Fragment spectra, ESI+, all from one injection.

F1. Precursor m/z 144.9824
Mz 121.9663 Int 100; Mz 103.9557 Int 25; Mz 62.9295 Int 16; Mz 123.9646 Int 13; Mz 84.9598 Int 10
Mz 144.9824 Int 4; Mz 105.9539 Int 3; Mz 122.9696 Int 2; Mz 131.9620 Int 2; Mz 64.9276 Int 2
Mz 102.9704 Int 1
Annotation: Likely inorganic or metal-containing ion. (p = 0.80). Eluted at 2.6 min.

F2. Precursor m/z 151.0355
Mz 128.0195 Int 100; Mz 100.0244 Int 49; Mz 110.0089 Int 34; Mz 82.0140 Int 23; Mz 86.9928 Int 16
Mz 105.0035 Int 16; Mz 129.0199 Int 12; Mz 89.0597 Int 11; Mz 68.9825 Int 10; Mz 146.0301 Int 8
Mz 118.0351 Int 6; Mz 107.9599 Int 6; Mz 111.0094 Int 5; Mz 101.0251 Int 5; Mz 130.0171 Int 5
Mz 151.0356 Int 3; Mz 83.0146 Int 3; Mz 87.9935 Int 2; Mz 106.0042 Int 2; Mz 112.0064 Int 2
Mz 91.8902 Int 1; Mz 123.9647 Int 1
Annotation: Reads as magnesium adduct ion (MgC5H7N2O2+). (p = 0.79). Eluted at 2.7 min.

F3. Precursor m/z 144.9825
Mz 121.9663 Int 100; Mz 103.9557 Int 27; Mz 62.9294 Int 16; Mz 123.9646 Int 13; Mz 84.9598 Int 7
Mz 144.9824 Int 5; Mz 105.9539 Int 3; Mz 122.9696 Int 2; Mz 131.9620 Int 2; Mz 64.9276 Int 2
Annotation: Likely inorganic or metal-containing ion. (p = 0.80). Eluted at 3.0 min.

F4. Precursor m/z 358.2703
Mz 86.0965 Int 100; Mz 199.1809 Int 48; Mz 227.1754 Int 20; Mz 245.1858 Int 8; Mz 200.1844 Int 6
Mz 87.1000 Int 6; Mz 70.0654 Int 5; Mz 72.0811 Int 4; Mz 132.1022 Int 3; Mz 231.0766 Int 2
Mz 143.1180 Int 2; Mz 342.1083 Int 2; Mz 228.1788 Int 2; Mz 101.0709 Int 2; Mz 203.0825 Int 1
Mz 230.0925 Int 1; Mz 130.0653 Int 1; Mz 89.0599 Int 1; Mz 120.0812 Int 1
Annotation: Ion C18H36N3O4+, likely [M+H]+ of C18H35N3O4; structure open. (p = 0.99). Eluted at 3.0 min.
Candidates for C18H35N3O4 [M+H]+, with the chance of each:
  Leu-leu-leu, CC(C)CC(N)C(=O)NC(CC(C)C)C(=O)NC(CC(C)C)C(=O)O, p=0.15
  Ile-Ile-Ile, CCC(C)C(N)C(=O)NC(C(=O)NC(C(=O)O)C(C)CC)C(C)CC, p=0.04
  not listed, p=0.81
Peak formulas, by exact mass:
  70.0654: C4H8N+
  86.0965: C5H12N+
  199.1809: C11H23N2O+ (C7H13NO3 lost)
  227.1754: C12H23N2O2+ (C6H13NO2 lost)
  245.1858: C12H25N2O3+ (C6H11NO lost)

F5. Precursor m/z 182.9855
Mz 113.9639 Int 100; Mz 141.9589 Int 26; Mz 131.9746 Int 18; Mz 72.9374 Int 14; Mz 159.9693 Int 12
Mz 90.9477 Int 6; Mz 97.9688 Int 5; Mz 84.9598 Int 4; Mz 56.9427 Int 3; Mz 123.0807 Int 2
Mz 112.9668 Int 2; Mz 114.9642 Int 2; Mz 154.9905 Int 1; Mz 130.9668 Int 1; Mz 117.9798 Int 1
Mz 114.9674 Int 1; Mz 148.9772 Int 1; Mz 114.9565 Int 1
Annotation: Likely inorganic or metal-containing ion. (p = 0.80). Eluted at 3.0 min.

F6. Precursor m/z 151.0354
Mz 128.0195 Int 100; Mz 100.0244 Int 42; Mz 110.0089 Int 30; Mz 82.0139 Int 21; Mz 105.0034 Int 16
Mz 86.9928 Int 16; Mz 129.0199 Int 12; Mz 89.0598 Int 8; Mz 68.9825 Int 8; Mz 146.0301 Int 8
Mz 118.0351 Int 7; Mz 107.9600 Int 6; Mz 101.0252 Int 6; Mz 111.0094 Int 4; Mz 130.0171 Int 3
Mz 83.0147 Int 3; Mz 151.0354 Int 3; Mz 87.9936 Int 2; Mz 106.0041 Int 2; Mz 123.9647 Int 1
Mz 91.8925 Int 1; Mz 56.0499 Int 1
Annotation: Reads as magnesium adduct ion (MgC5H7N2O2+). (p = 0.79). Eluted at 3.2 min.

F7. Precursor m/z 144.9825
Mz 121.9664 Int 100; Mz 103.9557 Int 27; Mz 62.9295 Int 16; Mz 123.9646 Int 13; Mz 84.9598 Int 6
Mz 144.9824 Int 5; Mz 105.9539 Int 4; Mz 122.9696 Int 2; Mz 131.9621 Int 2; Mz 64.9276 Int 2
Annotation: Likely inorganic or metal-containing ion. (p = 0.80). Eluted at 3.2 min.

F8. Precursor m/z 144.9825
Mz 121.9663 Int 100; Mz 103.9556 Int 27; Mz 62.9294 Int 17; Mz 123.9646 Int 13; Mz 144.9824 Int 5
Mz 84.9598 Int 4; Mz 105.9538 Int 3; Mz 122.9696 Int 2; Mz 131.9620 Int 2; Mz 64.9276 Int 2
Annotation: Likely inorganic or metal-containing ion. (p = 0.80). Eluted at 3.4 min.

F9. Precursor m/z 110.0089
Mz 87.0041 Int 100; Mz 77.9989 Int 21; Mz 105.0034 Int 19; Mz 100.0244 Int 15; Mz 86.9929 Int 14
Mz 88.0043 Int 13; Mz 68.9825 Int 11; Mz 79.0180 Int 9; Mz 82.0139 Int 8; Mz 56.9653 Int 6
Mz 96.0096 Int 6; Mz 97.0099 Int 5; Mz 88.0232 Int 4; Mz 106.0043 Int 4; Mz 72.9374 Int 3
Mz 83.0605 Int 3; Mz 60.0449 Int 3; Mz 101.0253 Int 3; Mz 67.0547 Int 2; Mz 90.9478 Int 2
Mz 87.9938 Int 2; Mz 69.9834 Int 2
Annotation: Reads as magnesium adduct ion (MgC3H4NO2+). (p = 0.94). Eluted at 3.4 min.

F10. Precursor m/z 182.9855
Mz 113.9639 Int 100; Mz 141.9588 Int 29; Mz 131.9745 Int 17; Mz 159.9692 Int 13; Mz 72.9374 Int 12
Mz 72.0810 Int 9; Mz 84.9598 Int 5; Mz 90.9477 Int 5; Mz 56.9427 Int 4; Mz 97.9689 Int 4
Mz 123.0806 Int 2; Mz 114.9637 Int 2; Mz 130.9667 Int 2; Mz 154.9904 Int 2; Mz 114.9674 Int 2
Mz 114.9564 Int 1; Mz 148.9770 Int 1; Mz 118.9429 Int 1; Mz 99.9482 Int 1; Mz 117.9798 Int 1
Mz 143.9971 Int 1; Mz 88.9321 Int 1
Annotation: Likely inorganic or metal-containing ion. (p = 0.80). Eluted at 3.4 min.

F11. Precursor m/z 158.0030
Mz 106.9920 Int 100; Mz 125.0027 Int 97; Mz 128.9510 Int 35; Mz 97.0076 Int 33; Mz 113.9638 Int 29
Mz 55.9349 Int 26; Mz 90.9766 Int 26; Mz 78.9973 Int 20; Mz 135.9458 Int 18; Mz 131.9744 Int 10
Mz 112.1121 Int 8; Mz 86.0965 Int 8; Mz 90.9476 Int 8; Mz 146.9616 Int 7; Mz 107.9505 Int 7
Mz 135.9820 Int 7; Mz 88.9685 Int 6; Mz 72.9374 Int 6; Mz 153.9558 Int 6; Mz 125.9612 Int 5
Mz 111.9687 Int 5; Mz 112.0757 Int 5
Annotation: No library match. No formula scored well. Eluted at 3.5 min.

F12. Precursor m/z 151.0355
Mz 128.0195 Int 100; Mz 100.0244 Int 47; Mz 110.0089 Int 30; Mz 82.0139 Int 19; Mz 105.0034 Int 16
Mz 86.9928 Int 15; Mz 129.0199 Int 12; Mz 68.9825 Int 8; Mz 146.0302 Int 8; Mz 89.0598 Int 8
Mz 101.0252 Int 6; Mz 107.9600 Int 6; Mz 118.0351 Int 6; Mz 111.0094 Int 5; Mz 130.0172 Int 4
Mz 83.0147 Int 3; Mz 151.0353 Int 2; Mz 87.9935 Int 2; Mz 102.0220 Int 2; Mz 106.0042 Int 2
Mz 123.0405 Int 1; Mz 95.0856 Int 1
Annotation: Reads as magnesium adduct ion (MgC5H7N2O2+). (p = 0.79). Eluted at 3.5 min.

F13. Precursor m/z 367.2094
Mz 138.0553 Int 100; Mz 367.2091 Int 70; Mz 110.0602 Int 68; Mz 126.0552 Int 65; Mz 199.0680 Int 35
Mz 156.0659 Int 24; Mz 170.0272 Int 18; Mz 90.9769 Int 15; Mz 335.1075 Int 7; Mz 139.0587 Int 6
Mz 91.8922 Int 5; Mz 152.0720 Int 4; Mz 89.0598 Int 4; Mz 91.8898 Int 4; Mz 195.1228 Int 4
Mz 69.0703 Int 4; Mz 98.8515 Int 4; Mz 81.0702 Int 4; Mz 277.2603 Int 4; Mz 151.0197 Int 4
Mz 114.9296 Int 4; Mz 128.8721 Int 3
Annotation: Best ion formula, uncertain: C18H32NaO6+. This scan alone may not settle the call. Much of the strong signal is not assigned to this ion. Eluted at 3.5 min.

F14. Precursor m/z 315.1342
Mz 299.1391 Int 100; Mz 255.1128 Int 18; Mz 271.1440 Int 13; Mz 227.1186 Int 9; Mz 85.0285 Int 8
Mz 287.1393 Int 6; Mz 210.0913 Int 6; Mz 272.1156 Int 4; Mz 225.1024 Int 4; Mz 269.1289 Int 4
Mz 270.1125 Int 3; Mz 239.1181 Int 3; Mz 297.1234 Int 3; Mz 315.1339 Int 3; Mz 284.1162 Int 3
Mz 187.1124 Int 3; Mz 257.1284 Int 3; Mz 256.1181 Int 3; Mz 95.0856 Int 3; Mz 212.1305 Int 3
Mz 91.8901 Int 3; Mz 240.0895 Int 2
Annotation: Composition C17H19N2O4+; not identified further. This scan alone may not settle the call. Eluted at 3.6 min.

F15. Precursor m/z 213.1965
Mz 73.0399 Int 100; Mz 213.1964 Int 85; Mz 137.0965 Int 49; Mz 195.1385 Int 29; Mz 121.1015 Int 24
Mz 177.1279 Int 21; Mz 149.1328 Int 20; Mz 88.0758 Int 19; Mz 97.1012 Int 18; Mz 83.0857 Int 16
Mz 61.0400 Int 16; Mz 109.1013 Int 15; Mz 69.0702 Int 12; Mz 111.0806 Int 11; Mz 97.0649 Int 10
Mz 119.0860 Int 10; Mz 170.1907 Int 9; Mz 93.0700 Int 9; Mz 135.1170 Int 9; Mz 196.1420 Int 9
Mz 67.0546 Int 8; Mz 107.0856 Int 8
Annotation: Ion C12H25N2O+, likely [M+H]+ of C12H24N2O; structure open. (p = 0.83). Eluted at 3.6 min.
Peak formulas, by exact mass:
  67.0546: C5H7+ (C7H18N2O lost)
  69.0702: C5H9+ (C7H16N2O lost)
  73.0399: C2H5N2O+ (C10H20 lost)
  83.0857: C6H11+ (C6H14N2O lost)
  88.0758: C4H10NO+ (C8H15N lost)
  93.0700: C7H9+ (C5H16N2O lost)
  97.0649: C6H9O+ (C6H16N2 lost)
  97.1012: C7H13+ (C5H12N2O lost)
  107.0856: C8H11+ (C4H14N2O lost)
  109.1013: C8H13+ (C4H12N2O lost)
  111.0806: C7H11O+ (C5H14N2 lost)
  121.1015: C9H13+ (C3H12N2O lost)
  135.1170: C10H15+ (C2H10N2O lost)
  149.1328: C11H17+ (CH8N2O lost)
  170.1907: C11H24N+ (HNCO lost)
  213.1964: C12H25N2O+ (precursor)

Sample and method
Organism or sample type: Homo sapiens
MS platform: Q Exactive
Preparation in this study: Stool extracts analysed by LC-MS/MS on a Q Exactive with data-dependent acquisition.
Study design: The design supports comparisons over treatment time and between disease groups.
Run details: time: week 2; material: feces; clinical group: Crohn's disease
Title: Untargeted Metabolomics Samples UCSD
Tags: untargeted metabolomics, LCMS
